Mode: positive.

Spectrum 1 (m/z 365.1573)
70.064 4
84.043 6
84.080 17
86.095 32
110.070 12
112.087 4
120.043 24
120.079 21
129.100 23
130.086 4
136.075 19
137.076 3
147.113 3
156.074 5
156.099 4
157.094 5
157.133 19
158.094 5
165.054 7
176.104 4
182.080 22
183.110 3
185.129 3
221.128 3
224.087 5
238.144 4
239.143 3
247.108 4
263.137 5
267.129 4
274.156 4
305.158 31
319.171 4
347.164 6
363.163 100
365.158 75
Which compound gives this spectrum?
Fragments with one fitting formula: 157.133 C8H17N2O+, 120.079 C8H10N+, 86.095 C5H12N+, 84.080 C5H10N+, 84.043 C4H6NO+. It comes off at 2.5 min.

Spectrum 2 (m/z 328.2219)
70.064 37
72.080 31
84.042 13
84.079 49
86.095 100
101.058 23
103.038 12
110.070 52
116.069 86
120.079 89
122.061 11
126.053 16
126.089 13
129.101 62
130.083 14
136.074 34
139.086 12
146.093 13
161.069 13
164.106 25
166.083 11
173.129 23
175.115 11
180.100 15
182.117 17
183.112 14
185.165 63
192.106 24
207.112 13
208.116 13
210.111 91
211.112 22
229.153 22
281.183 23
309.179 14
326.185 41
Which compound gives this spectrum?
Ion formula probably C16H30N3O4+. Confidence 0.56. It comes off at 2.4 min.
Candidates for C16H29N3O4 [M+H]+, with the chance of each: Leu-Val-Pro, CC(C)CC(N)C(=O)NC(C(=O)N1CCCC1C(=O)O)C(C)C (23%); Ile-Val-Pro, CCC(C)C(N)C(=O)NC(C(=O)N1CCCC1C(=O)O)C(C)C (11%); Val-Ile-Pro, CCC(C)C(NC(=O)C(N)C(C)C)C(=O)N1CCCC1C(=O)O (5%); Val-Leu-Pro, CC(C)CC(NC(=O)C(N)C(C)C)C(=O)N1CCCC1C(=O)O (4%); none of these (57%)
Peak assignments: 281.183: C15H25N2O3+ (loss of CH5NO); 229.153: C11H21N2O3+ (loss of C5H9NO); 210.111: C11H16NO3+; 183.112: C9H15N2O2+; 180.100: C10H14NO2+; 166.083: C9H12NO2+; 164.106: C10H14NO+; 161.069: C9H9N2O+; 139.086: C7H11N2O+; 136.074: C8H10NO+; 129.101: C6H13N2O+; 126.089: C7H12NO+; 126.053: C6H8NO2+; 120.079: C8H10N+; 116.069: C5H10NO2+; 110.070: C5H8N3+; 103.038: C4H7O3+; 101.058: C5H9O2+; 86.095: C5H12N+; 84.079: C5H10N+; 84.042: C4H6NO+; 72.080: C4H10N+; 70.064: C4H8N+

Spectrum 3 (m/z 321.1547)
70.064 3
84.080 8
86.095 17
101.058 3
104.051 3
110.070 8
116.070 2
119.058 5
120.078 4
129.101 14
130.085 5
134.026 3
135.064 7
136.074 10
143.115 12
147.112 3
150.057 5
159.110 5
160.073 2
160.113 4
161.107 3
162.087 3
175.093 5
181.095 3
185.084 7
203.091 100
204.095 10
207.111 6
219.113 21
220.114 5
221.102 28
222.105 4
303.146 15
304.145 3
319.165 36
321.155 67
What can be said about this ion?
Ion formula probably C15H21N4O4+. Confidence 0.65. It comes off at 2.4 min.
Peak assignments: 321.155: precursor; 207.111: C11H15N2O2+; 203.091: C10H11N4O+; 159.110: C7H15N2O2+; 136.074: C8H10NO+; 130.085: C6H12NO2+; 129.101: C6H13N2O+; 119.058: C7H7N2+; 110.070: C5H8N3+; 86.095: C5H12N+; 84.080: C5H10N+

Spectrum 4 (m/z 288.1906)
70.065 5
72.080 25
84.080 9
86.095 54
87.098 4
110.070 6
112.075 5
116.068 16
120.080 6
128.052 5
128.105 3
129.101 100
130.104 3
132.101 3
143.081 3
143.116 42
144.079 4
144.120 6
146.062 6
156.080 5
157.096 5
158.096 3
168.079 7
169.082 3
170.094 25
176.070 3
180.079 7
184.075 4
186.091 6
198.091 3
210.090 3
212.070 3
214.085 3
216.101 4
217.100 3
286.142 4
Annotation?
Likely formula C13H25N3O4 ([M+H]+, ion C13H26N3O4+). Confidence 0.89. It comes off at 2.3 min.
Peak assignments: 170.094: C12H12N+; 157.096: C7H13N2O2+; 156.080: C11H10N+; 144.079: C10H10N+; 143.116: C7H15N2O+; 129.101: C6H13N2O+; 120.080: C8H10N+; 112.075: C6H10NO+; 110.070: C5H8N3+; 86.095: C5H12N+; 84.080: C5H10N+; 72.080: C4H10N+; 70.065: C4H8N+

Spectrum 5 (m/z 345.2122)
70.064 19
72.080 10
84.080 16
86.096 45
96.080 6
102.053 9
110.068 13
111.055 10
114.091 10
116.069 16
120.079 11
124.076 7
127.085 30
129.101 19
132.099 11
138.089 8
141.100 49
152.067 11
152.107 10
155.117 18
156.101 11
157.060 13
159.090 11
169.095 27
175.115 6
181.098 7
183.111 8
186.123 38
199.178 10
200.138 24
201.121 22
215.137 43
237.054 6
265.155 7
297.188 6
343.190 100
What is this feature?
Likely formula C15H28N4O5 ([M+H]+, ion C15H29N4O5+). Confidence 0.91. It comes off at 2.2 min.
Peak assignments: 297.188: C14H25N4O3+ (loss of CH4O2); 215.137: C10H19N2O3+; 201.121: C9H17N2O3+; 200.138: C9H18N3O2+; 199.178: C11H23N2O+; 183.111: C9H15N2O2+; 169.095: C8H13N2O2+; 159.090: C10H11N2+; 157.060: C6H9N2O3+; 156.101: C8H14NO2+; 155.117: C8H15N2O+; 152.107: C9H14NO+; 141.100: C7H13N2O+; 138.089: C8H12NO+; 129.101: C6H13N2O+; 127.085: C6H11N2O+; 120.079: C8H10N+; 116.069: C5H10NO2+; 114.091: C6H12NO+; 111.055: C5H7N2O+; 102.053: C4H8NO2+; 96.080: C6H10N+; 86.096: C5H12N+; 84.080: C5H10N+; 72.080: C4H10N+; 70.064: C4H8N+

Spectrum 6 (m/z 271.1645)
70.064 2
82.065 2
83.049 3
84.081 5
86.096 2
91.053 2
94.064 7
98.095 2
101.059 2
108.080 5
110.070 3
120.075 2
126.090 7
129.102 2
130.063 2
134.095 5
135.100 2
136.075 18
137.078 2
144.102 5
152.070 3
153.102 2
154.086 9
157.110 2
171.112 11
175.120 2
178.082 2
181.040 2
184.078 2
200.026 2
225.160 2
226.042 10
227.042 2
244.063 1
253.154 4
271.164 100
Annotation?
Likely formula C13H22N2O4 ([M+H]+, ion C13H23N2O4+). Confidence 0.73. It comes off at 2.1 min.
Candidates for C13H22N2O4 [M+H]+, with the chance of each: O=C(O)CCCCN=CCC=NCCCCC(=O)O (in silico) (10%); none of these (90%)
Peak assignments: 271.164: precursor; 253.154: C13H21N2O3+ (loss of H2O); 171.112: C8H15N2O2+; 154.086: C8H12NO2+; 152.070: C8H10NO2+; 136.075: C8H10NO+; 134.095: C9H12N+; 130.063: C9H8N+; 129.102: C6H13N2O+; 126.090: C7H12NO+; 108.080: C7H10N+; 101.059: C5H9O2+; 98.095: C6H12N+; 94.064: C6H8N+; 91.053: C7H7+; 86.096: C5H12N+; 84.081: C5H10N+; 83.049: C5H7O+; 82.065: C5H8N+; 70.064: C4H8N+

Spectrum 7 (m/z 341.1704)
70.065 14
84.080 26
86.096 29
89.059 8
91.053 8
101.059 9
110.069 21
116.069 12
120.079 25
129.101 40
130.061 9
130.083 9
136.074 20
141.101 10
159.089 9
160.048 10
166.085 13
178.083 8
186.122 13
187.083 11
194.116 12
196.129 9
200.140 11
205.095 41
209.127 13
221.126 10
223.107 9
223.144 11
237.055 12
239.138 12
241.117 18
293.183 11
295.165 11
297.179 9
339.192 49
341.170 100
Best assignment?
Ion formula probably C16H25N2O6+. This scan alone may not settle the call. Confidence 0.69. It comes off at 2.4 min.
Peak assignments: 341.170: precursor; 297.179: C15H25N2O4+ (loss of CO2); 241.117: C11H17N2O4+; 239.138: C12H19N2O3+; 223.107: C11H15N2O3+; 221.126: C12H17N2O2+; 209.127: C11H17N2O2+; 205.095: C11H13N2O2+; 200.140: C14H18N+; 194.116: C11H16NO2+; 187.083: C11H11N2O+; 178.083: C10H12NO2+; 166.085: C9H12NO2+; 159.089: C10H11N2+; 141.101: C7H13N2O+; 136.074: C8H10NO+; 129.101: C6H13N2O+; 120.079: C8H10N+; 116.069: C5H10NO2+; 101.059: C5H9O2+; 91.053: C7H7+; 89.059: C4H9O2+; 86.096: C5H12N+; 84.080: C5H10N+; 70.065: C4H8N+

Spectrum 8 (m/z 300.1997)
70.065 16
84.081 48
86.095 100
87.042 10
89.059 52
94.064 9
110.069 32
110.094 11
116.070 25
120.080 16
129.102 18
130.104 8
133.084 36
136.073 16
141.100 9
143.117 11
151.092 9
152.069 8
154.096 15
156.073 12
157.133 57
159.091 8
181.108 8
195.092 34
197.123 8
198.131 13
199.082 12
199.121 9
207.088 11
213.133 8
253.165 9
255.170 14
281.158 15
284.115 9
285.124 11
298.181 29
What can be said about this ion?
Fragments with one fitting formula: 157.133 C8H17N2O+, 129.102 C6H13N2O+, 116.070 C5H10NO2+, 94.064 C6H8N+, 89.059 C4H9O2+, 87.042 C4H7O2+, 86.095 C5H12N+, 84.081 C5H10N+, 70.065 C4H8N+. It comes off at 2.2 min.

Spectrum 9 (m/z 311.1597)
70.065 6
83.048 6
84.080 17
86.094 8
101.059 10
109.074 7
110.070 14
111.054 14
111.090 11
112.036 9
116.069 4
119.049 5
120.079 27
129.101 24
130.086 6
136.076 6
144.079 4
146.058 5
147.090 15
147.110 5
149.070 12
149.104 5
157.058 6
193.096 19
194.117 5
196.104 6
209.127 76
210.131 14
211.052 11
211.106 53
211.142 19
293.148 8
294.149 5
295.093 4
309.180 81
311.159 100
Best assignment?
Ion formula probably C15H23N2O5+. This spectrum alone may not be enough to confirm it. Confidence 0.71. It comes off at 2.4 min.
Peak assignments: 311.159: precursor; 293.148: C15H21N2O4+ (loss of H2O); 211.142: C11H19N2O2+; 211.106: C10H15N2O3+; 209.127: C11H17N2O2+; 194.117: C11H16NO2+; 193.096: C10H13N2O2+; 149.070: C8H9N2O+; 147.110: C6H15N2O2+; 147.090: C9H11N2+; 146.058: C9H8NO+; 144.079: C10H10N+; 130.086: C6H12NO2+; 129.101: C6H13N2O+; 120.079: C8H10N+; 119.049: C8H7O+; 116.069: C5H10NO2+; 111.090: C6H11N2+; 111.054: C5H7N2O+; 109.074: C6H9N2+; 101.059: C5H9O2+; 86.094: C5H12N+; 84.080: C5H10N+; 83.048: C5H7O+; 70.065: C4H8N+

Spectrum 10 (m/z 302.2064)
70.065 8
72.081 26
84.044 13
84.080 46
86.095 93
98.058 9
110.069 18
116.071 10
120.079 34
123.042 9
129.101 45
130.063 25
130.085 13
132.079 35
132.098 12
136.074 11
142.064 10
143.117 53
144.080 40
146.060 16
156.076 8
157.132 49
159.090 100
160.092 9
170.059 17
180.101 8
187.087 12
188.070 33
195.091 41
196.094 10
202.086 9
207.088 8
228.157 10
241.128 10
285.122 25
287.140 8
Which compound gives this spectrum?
Likely formula C14H27N3O4 ([M+H]+, ion C14H28N3O4+). This scan alone may not settle the call. Confidence 0.89. It comes off at 2.4 min.
Candidates for C14H27N3O4 [M+H]+, with the chance of each: Ala-Leu-Val, CC(C)CC(NC(=O)C(C)N)C(=O)NC(C(=O)O)C(C)C (10%); Ala-Ile-Val, CCC(C)C(NC(=O)C(C)N)C(=O)NC(C(=O)O)C(C)C (9%); none of these (81%)
Peak assignments: 228.157: C12H22NO3+ (loss of C2H6N2O); 159.090: C10H11N2+; 157.132: C8H17N2O+; 146.060: C9H8NO+; 144.080: C10H10N+; 143.117: C7H15N2O+; 142.064: C10H8N+; 136.074: C8H10NO+; 132.079: C9H10N+; 130.085: C6H12NO2+; 130.063: C9H8N+; 129.101: C6H13N2O+; 123.042: C7H7O2+; 120.079: C8H10N+; 116.071: C5H10NO2+; 110.069: C5H8N3+; 98.058: C5H8NO+; 86.095: C5H12N+; 84.080: C5H10N+; 84.044: C4H6NO+; 72.081: C4H10N+; 70.065: C4H8N+

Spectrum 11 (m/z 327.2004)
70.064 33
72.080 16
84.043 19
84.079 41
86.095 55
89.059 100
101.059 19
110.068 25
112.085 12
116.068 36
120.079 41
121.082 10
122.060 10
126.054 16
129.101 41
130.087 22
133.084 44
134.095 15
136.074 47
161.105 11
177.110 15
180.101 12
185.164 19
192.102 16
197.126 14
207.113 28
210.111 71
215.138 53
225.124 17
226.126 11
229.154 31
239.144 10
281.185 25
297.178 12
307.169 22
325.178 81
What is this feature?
Fragments with one fitting formula: 134.095 C9H12N+, 122.060 C7H8NO+, 120.079 C8H10N+, 89.059 C4H9O2+, 86.095 C5H12N+, 84.079 C5H10N+, 84.043 C4H6NO+, 72.080 C4H10N+, 70.064 C4H8N+. It comes off at 2.5 min.

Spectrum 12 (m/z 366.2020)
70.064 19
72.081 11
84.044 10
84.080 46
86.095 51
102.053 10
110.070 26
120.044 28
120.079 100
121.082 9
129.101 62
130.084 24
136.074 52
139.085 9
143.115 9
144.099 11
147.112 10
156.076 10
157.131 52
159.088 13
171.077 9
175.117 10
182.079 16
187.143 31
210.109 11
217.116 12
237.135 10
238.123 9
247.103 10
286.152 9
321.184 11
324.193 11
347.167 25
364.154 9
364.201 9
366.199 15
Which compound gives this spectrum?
Likely formula C18H27N3O5 ([M+H]+, ion C18H28N3O5+). Confidence 0.77. It comes off at 2.4 min.
Candidates for C18H27N3O5 [M+H]+, with the chance of each: Ala-Leu-Tyr, CC(C)CC(NC(=O)C(C)N)C(=O)NC(Cc1ccc(O)cc1)C(=O)O (15%); Ile-Ala-Tyr, CCC(C)C(N)C(=O)NC(C)C(=O)NC(Cc1ccc(O)cc1)C(=O)O (13%); Leu-Ala-Tyr, CC(C)CC(N)C(=O)NC(C)C(=O)NC(Cc1ccc(O)cc1)C(=O)O (11%); Ala-Ile-Tyr, CCC(C)C(NC(=O)C(C)N)C(=O)NC(Cc1ccc(O)cc1)C(=O)O (8%); Leu-Phe-Ser, CC(C)CC(N)C(=O)NC(Cc1ccccc1)C(=O)NC(CO)C(=O)O (6%); none of these (47%)
Peak assignments: 366.199: precursor; 286.152: C16H20N3O2+ (loss of C2H8O3); 237.135: C16H17N2+; 217.116: C9H17N2O4+; 210.109: C11H16NO3+; 187.143: C9H19N2O2+; 182.079: C9H12NO3+; 157.131: C8H17N2O+; 156.076: C6H10N3O2+; 147.112: C6H15N2O2+; 144.099: C7H14NO2+; 139.085: C7H11N2O+; 136.074: C8H10NO+; 130.084: C6H12NO2+; 129.101: C6H13N2O+; 120.079: C8H10N+; 120.044: C7H6NO+; 110.070: C5H8N3+; 102.053: C4H8NO2+; 86.095: C5H12N+; 84.080: C5H10N+; 84.044: C4H6NO+; 72.081: C4H10N+; 70.064: C4H8N+

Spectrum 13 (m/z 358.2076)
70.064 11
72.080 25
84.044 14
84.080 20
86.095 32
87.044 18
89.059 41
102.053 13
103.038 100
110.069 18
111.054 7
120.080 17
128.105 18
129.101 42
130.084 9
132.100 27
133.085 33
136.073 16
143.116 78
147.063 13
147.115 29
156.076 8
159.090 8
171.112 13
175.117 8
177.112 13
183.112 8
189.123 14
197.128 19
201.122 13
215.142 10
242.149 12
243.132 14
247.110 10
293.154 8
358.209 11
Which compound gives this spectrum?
Fragments with one fitting formula: 147.115 C11H15+, 120.080 C8H10N+, 111.054 C5H7N2O+, 103.038 C4H7O3+, 102.053 C4H8NO2+, 89.059 C4H9O2+, 87.044 C4H7O2+, 86.095 C5H12N+, 84.080 C5H10N+, 84.044 C4H6NO+, 72.080 C4H10N+, 70.064 C4H8N+. It comes off at 2.5 min.

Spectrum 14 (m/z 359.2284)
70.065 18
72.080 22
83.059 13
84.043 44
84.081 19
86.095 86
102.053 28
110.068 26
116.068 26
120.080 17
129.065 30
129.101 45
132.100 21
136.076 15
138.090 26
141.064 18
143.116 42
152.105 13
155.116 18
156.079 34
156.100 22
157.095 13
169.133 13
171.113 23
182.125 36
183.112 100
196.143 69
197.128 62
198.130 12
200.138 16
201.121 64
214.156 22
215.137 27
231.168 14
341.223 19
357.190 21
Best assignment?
Likely formula C16H30N4O5 ([M+H]+, ion C16H31N4O5+). Confidence 0.73. It comes off at 2.2 min.
Peak assignments: 231.168: C11H23N2O3+; 215.137: C10H19N2O3+; 214.156: C15H20N+; 201.121: C9H17N2O3+; 200.138: C9H18N3O2+; 197.128: C10H17N2O2+; 196.143: C10H18N3O+; 183.112: C9H15N2O2+; 169.133: C9H17N2O+; 157.095: C7H13N2O2+; 156.100: C8H14NO2+; 156.079: C11H10N+; 155.116: C8H15N2O+; 152.105: C9H14NO+; 143.116: C7H15N2O+; 141.064: C6H9N2O2+; 138.090: C8H12NO+; 132.100: C6H14NO2+; 129.101: C6H13N2O+; 129.065: C5H9N2O2+; 120.080: C8H10N+; 102.053: C4H8NO2+; 86.095: C5H12N+; 84.081: C5H10N+; 84.043: C4H6NO+; 83.059: C4H7N2+; 72.080: C4H10N+; 70.065: C4H8N+

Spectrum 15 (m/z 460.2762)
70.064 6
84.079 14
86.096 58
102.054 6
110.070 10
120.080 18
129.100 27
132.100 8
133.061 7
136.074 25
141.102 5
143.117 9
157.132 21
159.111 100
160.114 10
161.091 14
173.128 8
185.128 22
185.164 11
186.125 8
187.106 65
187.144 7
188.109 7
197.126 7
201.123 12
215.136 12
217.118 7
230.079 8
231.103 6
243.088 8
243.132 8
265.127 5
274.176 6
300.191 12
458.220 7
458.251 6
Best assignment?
Likely formula C20H37N5O7 ([M+H]+, ion C20H38N5O7+). Confidence 0.86. It comes off at 2.5 min.
Candidates for C20H37N5O7 [M+H]+, with the chance of each: CC(C)CC(NC(=O)C(NC(=O)C(N)CO)C(C)C)C(=O)NC(C)C(=O)NC(C)C(=O)O (in silico) (8%); CC(C)CC(NC(=O)C(C)NC(=O)C(NC(=O)C(N)CO)C(C)C)C(=O)NC(C)C(=O)O (in silico) (4%); none of these (88%)
Peak assignments: 274.176: C17H24NO2+; 243.132: C11H19N2O4+; 243.088: C17H11N2+; 230.079: C13H12NO3+; 215.136: C10H19N2O3+; 197.126: C10H17N2O2+; 187.106: C8H15N2O3+; 186.125: C13H16N+; 185.164: C10H21N2O+; 185.128: C9H17N2O2+; 161.091: C6H13N2O3+; 159.111: C7H15N2O2+; 157.132: C8H17N2O+; 143.117: C7H15N2O+; 141.102: C7H13N2O+; 136.074: C8H10NO+; 132.100: C6H14NO2+; 129.100: C6H13N2O+; 120.080: C8H10N+; 110.070: C5H8N3+; 102.054: C4H8NO2+; 86.096: C5H12N+; 84.079: C5H10N+; 70.064: C4H8N+

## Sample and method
Organism: Homo sapiens
Acquired on: maXis
Preparation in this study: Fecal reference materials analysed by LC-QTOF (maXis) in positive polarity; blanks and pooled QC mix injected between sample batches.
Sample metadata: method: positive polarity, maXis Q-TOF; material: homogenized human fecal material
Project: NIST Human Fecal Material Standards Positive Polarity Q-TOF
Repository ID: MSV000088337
